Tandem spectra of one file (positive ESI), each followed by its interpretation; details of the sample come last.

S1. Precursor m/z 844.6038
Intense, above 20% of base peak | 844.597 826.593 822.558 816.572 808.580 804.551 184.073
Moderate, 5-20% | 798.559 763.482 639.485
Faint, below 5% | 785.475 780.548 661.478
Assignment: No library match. Formula: undetermined. Neutral losses: H2O to 826.593, C2H4 to 816.572. RT = 4.0 min

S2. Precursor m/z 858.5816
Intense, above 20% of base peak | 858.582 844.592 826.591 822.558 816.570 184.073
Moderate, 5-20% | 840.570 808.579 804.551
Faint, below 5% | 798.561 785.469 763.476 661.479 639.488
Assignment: Ion formula probably C46H85NO11P+. RT = 4.0 min

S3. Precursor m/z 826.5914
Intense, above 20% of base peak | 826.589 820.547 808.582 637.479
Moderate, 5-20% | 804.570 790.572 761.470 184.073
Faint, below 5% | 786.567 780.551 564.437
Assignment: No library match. Formula: undetermined. Neutral losses: H2O to 808.582, 2 H2O to 790.572. RT = 4.0 min

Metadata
Sample origin: Homo sapiens
Study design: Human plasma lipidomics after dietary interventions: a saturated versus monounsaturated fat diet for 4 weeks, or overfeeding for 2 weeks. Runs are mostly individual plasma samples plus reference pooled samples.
Material: plasma
Project: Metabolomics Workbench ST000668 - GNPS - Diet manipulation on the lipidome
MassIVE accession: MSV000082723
